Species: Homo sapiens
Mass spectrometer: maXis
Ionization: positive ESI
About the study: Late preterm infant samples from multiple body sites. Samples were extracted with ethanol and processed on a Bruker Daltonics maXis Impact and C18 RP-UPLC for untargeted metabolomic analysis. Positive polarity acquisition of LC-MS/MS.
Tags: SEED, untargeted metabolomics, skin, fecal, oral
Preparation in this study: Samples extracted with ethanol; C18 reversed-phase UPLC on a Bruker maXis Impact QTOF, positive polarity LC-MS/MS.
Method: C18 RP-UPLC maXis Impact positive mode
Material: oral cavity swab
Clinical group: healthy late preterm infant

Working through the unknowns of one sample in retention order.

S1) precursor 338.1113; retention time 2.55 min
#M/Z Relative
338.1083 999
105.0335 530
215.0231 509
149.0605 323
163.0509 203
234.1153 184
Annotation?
Ion formula probably C18H18NaO5+. What was isolated is the M+1 isotope of that ion. Estimated probability 0.51.

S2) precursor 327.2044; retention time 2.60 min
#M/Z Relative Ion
89.0614 999 C4H9O2+
133.0879 491 C6H13O3+
325.1664 266
105.0388 106
243.0559 96
149.0582 93 C9H9O2+
215.0606 80
201.0461 75
177.1163 73
239.0585 56
204.0445 54
261.0659 53
153.0914 50 C9H13O2+
191.1191 49
What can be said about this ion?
Likely heptaethylene glycol, OCCOCCOCCOCCOCCOCCOCCO (C14H30O8, [M+H]+). Class: Organooxygen compounds. This scan alone may not settle the call. Estimated probability 0.90.
Candidates for C14H30O8 [M+H]+, with the chance of each: heptaethylene glycol, OCCOCCOCCOCCOCCOCCOCCO (0.90); something else (0.10)

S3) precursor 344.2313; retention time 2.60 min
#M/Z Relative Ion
105.0347 999 C7H5O+
163.0774 766 C10H11O2+
133.0873 555 C6H13O3+
89.0605 519 C4H9O2+
328.2128 164
164.0807 97
327.2065 69
106.0375 66
177.1156 66
270.1721 44
279.0944 30
134.0928 27
197.0152 25
185.0816 25
What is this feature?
Likely heptaethylene glycol, OCCOCCOCCOCCOCCOCCOCCO (C14H30O8, [M+NH4]+). Class: Organooxygen compounds. Estimated probability 0.88.
Candidates for C14H30O8 [M+NH4]+, with the chance of each: heptaethylene glycol, OCCOCCOCCOCCOCCOCCOCCO (0.88); something else (0.12)

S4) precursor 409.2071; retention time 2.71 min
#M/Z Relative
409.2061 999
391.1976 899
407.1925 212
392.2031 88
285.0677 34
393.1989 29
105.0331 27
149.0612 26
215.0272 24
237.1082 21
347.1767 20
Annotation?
Neutral losses: H2O to 391.1976. Formula candidates: C23H26FN4O2+ 0.49; C19H29N4O6+ 0.12.

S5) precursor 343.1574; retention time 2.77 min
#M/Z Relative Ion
105.0347 999 C7H5O+
163.0764 811 C10H11O2+
106.0387 113
164.0799 94
341.1607 55
341.1955 50
203.0649 27
285.0663 26
328.2201 25
149.0599 24
123.0442 22
128.0718 21
229.0777 21
215.0625 20
What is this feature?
Tentatively Di(propylene glycol) dibenzoate, CC(COCC(C)OC(=O)c1ccccc1)OC(=O)c1ccccc1 (C20H22O5, [M+H]+). Class: Benzene and substituted derivatives. Estimated probability 0.59.
Candidates for C20H22O5 [M+H]+, with the chance of each: Di(propylene glycol) dibenzoate, CC(COCC(C)OC(=O)c1ccccc1)OC(=O)c1ccccc1 (0.59); 2-(2-benzoyloxypropoxy)propyl benzoate, CC(COC(=O)c1ccccc1)OCC(C)OC(=O)c1ccccc1 (0.11); 3-(3-benzoyloxypropoxy)propyl benzoate, O=C(OCCCOCCCOC(=O)c1ccccc1)c1ccccc1 (0.10); 2-(1-benzoyloxypropan-2-yloxy)propyl benzoate, CC(COC(=O)c1ccccc1)OC(C)COC(=O)c1ccccc1 (0.09); something else (0.11)

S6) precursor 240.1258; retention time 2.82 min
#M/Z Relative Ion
126.0561 999 C6H8NO2+
240.1242 345 precursor
105.0351 277 C7H5O+
109.0668 107 C7H9O+
111.0340 87
163.0780 76
99.0451 71 C5H7O2+
95.0515 61
137.0984 58
215.0614 57
97.0663 51 C6H9O+
105.0719 51 C8H9+
135.0818 44 C9H11O+
139.0792 43
Which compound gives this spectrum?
C12H18NO4+; most likely C12H17NO4 as [M+H]+. No structure assigned. Estimated probability 0.71.

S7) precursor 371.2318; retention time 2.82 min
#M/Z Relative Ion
89.0612 999 C4H9O2+
133.0876 731 C6H13O3+
187.0292 232
205.0405 203
227.0608 197
84.9605 183
149.0627 148
245.0685 141
177.1128 104 C8H17O4+
215.0232 97
209.0521 95
105.0342 80 C7H5O+
369.1942 71
134.0924 57
Annotation?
Ion formula probably C16H35O9+. Another ion of the same compound would help confirm this. Estimated probability 0.77.

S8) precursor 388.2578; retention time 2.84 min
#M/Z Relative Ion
89.0613 999 C4H9O2+
133.0875 847 C6H13O3+
137.0977 299 C9H13O+
177.1138 196 C8H17O4+
371.2292 167 C16H35O9+
105.0361 91
123.0807 82 C8H11O+
107.0865 79 C8H11+
134.0895 75
90.0646 68
109.1039 65
87.0450 62 C4H7O2+
161.1348 61
265.1005 59
Annotation?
Likely Octaethylene glycol, OCCOCCOCCOCCOCCOCCOCCOCCO (C16H34O9, [M+NH4]+). Class: Organooxygen compounds. This scan alone may not settle the call. Estimated probability 0.82.
Candidates for C16H34O9 [M+NH4]+, with the chance of each: Octaethylene glycol, OCCOCCOCCOCCOCCOCCOCCOCCO (0.82); something else (0.18)

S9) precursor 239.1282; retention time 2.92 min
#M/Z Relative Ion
239.1277 999 precursor
105.0355 380 C7H5O+
163.0748 133 C10H11O2+
221.1149 109
135.0472 100
121.0662 52 C8H9O+
207.1023 48 C12H15O3+
95.0482 46 C6H7O+
121.1010 44 C9H13+
149.0979 44 C10H13O+
165.0941 44
189.0424 44
106.0369 42
111.0798 42 C7H11O+
Identity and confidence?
Composition C13H19O4+; not identified further. This scan alone may not settle the call. Estimated probability 0.98.

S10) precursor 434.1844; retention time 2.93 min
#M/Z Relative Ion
151.0403 999 C8H7O3+
303.0893 796
304.0935 163
123.0466 151
147.0472 126
165.0569 119
105.0337 117 C7H5O+
285.0785 115
217.0898 100
181.0523 100
149.0620 97
193.0527 96
139.0419 84
251.1306 76
What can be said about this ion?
Ion formula probably C22H28NO8+. Estimated probability 0.66.

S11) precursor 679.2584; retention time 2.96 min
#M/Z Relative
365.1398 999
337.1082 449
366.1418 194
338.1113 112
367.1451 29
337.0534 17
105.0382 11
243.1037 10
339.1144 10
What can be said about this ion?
Formula candidates: C33H43O15+ 0.45; C31H44NaO15+ 0.12.

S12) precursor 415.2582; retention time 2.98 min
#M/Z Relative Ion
89.0611 999 C4H9O2+
133.0874 832 C6H13O3+
202.1099 711
239.1286 326
145.0512 301 C6H9O4+
177.1148 245
216.1235 202
123.1183 137 C9H15+
249.0706 137
203.1142 125
159.0675 109
233.0856 99
231.0565 89
149.0630 88
Which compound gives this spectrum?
Likely Nonaethylene glycol, OCCOCCOCCOCCOCCOCCOCCOCCOCCO (C18H38O10, [M+H]+). Class: Organooxygen compounds. Estimated probability 0.77.
Candidates for C18H38O10 [M+H]+, with the chance of each: Nonaethylene glycol, OCCOCCOCCOCCOCCOCCOCCOCCOCCO (0.77); something else (0.23)

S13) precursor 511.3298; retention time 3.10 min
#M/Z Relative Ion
267.1596 999
265.1445 281
233.0753 264
268.1625 152
215.0589 148
283.1570 126 C15H23O5+
235.0880 105
181.0509 63 C9H9O4+
217.0797 56
105.0342 51 C7H5O+
253.1471 44
309.1364 43
307.1540 41 C15H24NaO5+
288.0855 39
Identity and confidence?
Ion formula probably C26H48NaO8+. This scan alone may not settle the call. Estimated probability 0.87.

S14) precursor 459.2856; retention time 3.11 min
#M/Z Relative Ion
133.0872 999 C6H13O3+
89.0610 993 C4H9O2+
177.1138 238 C8H17O4+
233.0777 191
149.0636 95
249.1153 90 C14H17O4+
285.0673 83
134.0908 78
215.0623 71
251.1259 68 C14H19O4+
87.0449 67 C4H7O2+
215.0268 50
203.0666 50
265.1458 46
Best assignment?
Likely decaethylene glycol, OCCOCCOCCOCCOCCOCCOCCOCCOCCOCCO (C20H42O11, [M+H]+). Class: Organooxygen compounds. Estimated probability 0.88.
Candidates for C20H42O11 [M+H]+, with the chance of each: decaethylene glycol, OCCOCCOCCOCCOCCOCCOCCOCCOCCOCCO (0.88); something else (0.12)

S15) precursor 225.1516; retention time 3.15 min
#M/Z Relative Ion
121.0300 999 C7H5O2+
123.0821 354 C8H11O+
165.0574 334
151.1150 190
149.0973 185 C10H13O+
99.0455 155 C5H7O2+
111.0450 149 C6H7O2+
107.0870 135 C8H11+
97.0669 125
105.0723 124
105.0383 117
121.1019 111 C9H13+
133.1031 106 C10H13+
135.0810 99 C9H11O+
Identity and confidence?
C13H21O3+; most likely C13H20O3 as [M+H]+. No structure assigned. This scan alone may not settle the call. Estimated probability 0.81.
